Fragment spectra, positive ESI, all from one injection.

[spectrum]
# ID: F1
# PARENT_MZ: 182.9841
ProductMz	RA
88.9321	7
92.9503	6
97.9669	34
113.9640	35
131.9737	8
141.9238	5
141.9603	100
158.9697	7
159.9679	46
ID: Likely inorganic or metal-containing ion. RT = 0.2 min

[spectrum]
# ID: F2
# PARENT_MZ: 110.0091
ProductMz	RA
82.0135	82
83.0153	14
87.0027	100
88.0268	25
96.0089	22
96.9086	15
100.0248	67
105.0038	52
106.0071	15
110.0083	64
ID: Losses from the precursor: CO to 82.0135. RT = 0.2 min

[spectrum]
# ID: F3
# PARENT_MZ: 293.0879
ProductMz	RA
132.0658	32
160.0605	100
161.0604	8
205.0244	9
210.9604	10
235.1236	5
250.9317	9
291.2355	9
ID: Candidate ion formulas, none certain: C12H13N4O5+, score 0.24. RT = 1.0 min

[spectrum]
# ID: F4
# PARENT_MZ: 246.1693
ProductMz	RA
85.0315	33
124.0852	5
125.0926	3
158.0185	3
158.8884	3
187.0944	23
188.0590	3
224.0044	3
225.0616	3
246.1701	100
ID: Tentative composition C12H24NO4+. This scan alone may not settle the call. RT = 2.2 min

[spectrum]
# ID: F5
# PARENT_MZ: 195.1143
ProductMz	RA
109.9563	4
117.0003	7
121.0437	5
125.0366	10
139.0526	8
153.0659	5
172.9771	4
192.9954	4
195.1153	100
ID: Tentative composition C8H20O3P+. The call may need more than this one scan. RT = 3.2 min

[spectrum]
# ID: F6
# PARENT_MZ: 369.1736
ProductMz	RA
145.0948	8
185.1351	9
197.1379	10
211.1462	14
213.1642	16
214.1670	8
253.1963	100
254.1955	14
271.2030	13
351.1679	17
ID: Tentatively dehydroepiandrosterone sulfate, CC12CCC3C(CC=C4CC(OS(=O)(=O)O)CCC43C)C1CCC2=O (C19H28O5S, [M+H]+). RT = 3.3 min.
Possible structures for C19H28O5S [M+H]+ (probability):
- dehydroepiandrosterone sulfate, CC12CCC3C(CC=C4CC(OS(=O)(=O)O)CCC43C)C1CCC2=O: 0.66
- CC1CC2C(CC=C3CC(OS(=O)(=O)O)CCC32C)C2CCC(=O)C12: 0.08
- not listed: 0.26
Peak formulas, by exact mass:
- 271.2030 C19H27O+ (H2O4S lost)
- 253.1963 C16H29S+
- 213.1642 C16H21+
- 211.1462 C16H19+
- 197.1379 C12H21S+
- 185.1351 C11H21S+

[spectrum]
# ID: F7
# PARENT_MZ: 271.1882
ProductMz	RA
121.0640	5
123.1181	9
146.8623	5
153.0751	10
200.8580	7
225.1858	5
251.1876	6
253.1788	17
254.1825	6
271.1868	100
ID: Losses from the precursor: H2O to 253.1788. By mass alone: 123.1181 C9H15+. RT = 3.7 min

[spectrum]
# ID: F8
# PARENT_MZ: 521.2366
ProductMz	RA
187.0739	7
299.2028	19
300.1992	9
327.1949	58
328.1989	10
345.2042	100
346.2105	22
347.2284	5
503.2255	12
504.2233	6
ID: Ion C27H37O10+, likely [M+H]+ of C27H36O10; structure open. RT = 4.0 min.
Possible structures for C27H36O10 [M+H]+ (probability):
- CCCCCc1cc(O)c2c(c1)OC(C)(C)C1CCC(C(=O)OC3OC(C(=O)O)C(O)C(O)C3O)=CC21: 0.24
- CCCCCc1cc(OC2OC(C(=O)O)C(O)C(O)C2O)c2c(c1)OC(C)(C)C1CCC(C(=O)O)=CC21: 0.04
- not listed: 0.72
Peak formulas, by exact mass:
- 503.2255 C27H35O9+ (H2O lost)
- 345.2042 C21H29O4+
- 327.1949 C21H27O3+
- 299.2028 C20H27O2+
- 187.0739 C12H11O2+

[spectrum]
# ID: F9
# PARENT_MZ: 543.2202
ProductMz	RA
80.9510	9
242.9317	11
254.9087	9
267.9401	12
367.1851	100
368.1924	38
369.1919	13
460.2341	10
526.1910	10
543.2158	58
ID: Tentative composition C27H36NaO10+. RT = 4.0 min.
Peak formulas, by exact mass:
- 543.2158 C27H36NaO10+ precursor
- 367.1851 C21H28NaO4+

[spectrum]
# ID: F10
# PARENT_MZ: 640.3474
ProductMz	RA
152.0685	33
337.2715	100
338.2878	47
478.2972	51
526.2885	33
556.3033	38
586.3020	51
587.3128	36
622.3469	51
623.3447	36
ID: Losses from the precursor: C6H10O5 to 478.2972. Candidate ion formulas, none certain: C36H50NO9+, score 0.18. RT = 4.1 min

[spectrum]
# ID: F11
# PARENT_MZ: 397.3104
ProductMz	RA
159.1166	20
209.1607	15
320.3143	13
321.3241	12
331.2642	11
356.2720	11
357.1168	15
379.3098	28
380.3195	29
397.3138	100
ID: Tentative composition C27H41O2+. This scan alone may not settle the call. RT = 4.3 min

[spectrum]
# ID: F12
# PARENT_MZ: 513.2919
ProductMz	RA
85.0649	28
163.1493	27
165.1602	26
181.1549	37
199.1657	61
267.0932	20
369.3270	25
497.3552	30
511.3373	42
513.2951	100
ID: By mass alone: 163.1493 C12H19+. RT = 5.4 min

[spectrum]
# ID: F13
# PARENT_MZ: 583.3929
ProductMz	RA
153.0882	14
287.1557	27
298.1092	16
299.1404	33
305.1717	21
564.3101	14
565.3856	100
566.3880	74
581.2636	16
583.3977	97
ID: Losses from the precursor: H2O to 565.3856. RT = 5.4 min

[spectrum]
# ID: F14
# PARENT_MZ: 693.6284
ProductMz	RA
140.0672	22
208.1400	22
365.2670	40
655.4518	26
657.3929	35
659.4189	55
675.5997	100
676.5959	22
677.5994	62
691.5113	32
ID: Tentative composition C44H82N2NaO2+. Another ion of the same compound would help confirm this. RT = 5.6 min

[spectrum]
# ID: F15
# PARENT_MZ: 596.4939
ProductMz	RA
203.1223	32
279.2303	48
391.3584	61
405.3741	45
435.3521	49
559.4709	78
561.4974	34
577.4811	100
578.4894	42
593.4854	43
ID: Tentative composition C36H67O6+. What was isolated is the M+1 isotope of that ion. RT = 5.9 min

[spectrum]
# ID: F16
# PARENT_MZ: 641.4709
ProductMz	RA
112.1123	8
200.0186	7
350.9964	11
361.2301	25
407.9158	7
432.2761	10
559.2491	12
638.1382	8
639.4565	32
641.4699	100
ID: Tentative composition C40H65O6+. This scan alone may not settle the call. RT = 6.0 min

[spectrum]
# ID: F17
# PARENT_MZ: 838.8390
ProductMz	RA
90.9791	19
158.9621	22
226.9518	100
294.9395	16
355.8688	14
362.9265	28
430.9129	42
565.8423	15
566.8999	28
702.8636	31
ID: Probably not a sample metabolite as such: salt cluster ion, C12H8O20F6Na11+. This scan alone may not settle the call. RT = 7.5 min

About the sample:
Sample origin: Homo sapiens
MS platform: maXis
Preparation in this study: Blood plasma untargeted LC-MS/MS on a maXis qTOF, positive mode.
Time: 360 min after dosing
Clinical group: before antibiotics
Method: LC-MS/MS positive mode maXis
Material: blood plasma
Treatment: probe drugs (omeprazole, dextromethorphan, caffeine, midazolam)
Data set: INN - Drug Metabolism Blood
Tags: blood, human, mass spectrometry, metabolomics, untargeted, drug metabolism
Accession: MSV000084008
